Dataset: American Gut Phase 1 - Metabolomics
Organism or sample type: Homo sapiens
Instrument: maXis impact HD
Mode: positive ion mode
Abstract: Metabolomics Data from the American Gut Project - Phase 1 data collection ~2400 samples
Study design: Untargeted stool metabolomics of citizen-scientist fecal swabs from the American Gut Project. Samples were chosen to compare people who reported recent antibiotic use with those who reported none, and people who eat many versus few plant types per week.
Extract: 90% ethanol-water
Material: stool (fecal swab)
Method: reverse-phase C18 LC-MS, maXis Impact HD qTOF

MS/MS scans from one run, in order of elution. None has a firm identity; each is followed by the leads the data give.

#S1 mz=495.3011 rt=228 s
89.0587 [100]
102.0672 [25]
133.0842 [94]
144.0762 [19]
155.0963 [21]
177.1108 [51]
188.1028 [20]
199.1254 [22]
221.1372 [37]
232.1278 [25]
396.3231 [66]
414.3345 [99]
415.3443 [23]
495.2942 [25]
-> Losses from the precursor: SO3 to 415.3443. By mass alone: 144.0762 C5H10N3O2+, 89.0587 C4H9O2+. Often a marker: 89.0587 (polyethylene glycol unit); isomers are possible.

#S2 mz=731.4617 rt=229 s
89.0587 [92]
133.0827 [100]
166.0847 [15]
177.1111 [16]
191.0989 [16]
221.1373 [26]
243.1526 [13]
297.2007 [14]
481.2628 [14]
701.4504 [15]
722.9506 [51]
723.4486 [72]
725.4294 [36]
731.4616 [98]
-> Losses from the precursor: CH2O to 701.4504. By mass alone: 89.0587 C4H9O2+. Often a marker: 89.0587 (polyethylene glycol unit); isomers are possible.

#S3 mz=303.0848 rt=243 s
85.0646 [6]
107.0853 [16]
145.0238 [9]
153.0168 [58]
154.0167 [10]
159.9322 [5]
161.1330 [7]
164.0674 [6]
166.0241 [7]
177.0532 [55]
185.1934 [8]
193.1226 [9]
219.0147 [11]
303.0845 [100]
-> Ion formula probably C16H15O6+.

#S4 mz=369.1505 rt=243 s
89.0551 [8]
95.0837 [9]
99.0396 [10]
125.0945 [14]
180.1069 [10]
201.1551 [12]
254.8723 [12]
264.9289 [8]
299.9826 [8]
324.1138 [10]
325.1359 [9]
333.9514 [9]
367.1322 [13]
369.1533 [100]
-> Ion formula probably C16H26NaO8+. This scan alone may not settle the call.

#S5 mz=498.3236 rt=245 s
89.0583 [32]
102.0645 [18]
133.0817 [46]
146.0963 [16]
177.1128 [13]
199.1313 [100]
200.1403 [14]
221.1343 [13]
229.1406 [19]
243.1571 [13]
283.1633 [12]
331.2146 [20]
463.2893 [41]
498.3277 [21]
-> Ion formula probably C23H48NO10+. This scan alone may not settle the call. Confidence 0.69.

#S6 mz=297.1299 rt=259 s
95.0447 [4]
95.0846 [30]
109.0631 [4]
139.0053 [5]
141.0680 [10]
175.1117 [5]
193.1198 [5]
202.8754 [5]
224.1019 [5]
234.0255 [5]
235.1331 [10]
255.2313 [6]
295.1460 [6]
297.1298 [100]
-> Ion formula C13H22NaO6+; adduct and structure open. This scan alone may not settle the call.

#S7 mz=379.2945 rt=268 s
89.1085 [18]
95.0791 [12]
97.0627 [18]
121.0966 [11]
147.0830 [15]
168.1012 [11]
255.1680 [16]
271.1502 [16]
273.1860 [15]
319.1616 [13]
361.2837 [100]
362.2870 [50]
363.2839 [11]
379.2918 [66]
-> Losses from the precursor: H2O to 361.2837. By mass alone: 121.0966 C4H13N2O2+.

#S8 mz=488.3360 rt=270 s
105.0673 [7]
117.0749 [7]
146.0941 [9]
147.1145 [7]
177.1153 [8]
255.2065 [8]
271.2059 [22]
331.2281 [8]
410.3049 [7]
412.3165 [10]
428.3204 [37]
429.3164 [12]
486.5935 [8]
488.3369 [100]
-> Ion formula probably C29H46NO5+.

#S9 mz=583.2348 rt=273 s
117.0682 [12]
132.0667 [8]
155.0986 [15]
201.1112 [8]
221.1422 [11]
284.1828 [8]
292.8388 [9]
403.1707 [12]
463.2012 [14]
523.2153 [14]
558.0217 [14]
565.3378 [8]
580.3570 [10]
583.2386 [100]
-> Ion formula probably C26H40NaO13+. This scan alone may not settle the call.

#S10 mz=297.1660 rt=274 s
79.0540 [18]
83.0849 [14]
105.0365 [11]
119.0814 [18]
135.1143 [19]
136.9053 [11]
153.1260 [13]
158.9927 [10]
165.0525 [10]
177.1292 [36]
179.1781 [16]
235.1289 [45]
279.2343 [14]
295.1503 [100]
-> Losses from the precursor: C6H10O5 to 135.1143. By mass alone: 83.0849 C6H11+, 79.0540 C6H7+.

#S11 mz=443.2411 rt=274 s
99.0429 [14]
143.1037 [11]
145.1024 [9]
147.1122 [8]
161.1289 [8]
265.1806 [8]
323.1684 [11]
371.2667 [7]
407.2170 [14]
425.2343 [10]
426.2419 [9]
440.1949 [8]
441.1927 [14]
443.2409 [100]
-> Ion formula probably C24H36NaO6+.

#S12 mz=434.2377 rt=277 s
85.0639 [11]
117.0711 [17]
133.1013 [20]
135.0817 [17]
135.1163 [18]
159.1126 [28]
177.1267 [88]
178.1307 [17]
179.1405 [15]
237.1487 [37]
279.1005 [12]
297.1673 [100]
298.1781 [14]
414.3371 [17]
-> Ion formula C20H36NO9+; adduct and structure open. This scan alone may not settle the call. Confidence 0.94.

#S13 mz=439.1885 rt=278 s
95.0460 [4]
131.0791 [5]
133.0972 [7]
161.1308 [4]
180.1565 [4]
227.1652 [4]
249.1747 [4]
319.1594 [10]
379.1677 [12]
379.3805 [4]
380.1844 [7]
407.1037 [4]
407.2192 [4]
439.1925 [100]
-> Losses from the precursor: C2H4O2 to 379.1677.

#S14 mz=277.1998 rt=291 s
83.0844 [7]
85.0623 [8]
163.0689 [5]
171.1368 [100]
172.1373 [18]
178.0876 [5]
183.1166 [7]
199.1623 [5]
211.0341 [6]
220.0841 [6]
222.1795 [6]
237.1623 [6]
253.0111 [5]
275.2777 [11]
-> Ion formula probably C14H29O5+. This scan alone may not settle the call. Confidence 0.79.

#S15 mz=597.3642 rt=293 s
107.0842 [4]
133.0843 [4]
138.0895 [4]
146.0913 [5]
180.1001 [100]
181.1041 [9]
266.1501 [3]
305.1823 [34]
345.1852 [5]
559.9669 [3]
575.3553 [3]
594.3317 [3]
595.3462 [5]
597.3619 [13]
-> Tentatively Stercobilinogen, CCC1C(=O)NC(Cc2[nH]c(Cc3[nH]c(CC4NC(=O)C(C)C4CC)c(C)c3CCC(=O)O)c(CCC(=O)O)c2C)C1C (C33H48N4O6, [M+H]+). Confidence 0.66.
Chance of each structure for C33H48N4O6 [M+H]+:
- Stercobilinogen, CCC1C(=O)NC(Cc2[nH]c(Cc3[nH]c(CC4NC(=O)C(C)C4CC)c(C)c3CCC(=O)O)c(CCC(=O)O)c2C)C1C (0.66)
- not listed (0.34)
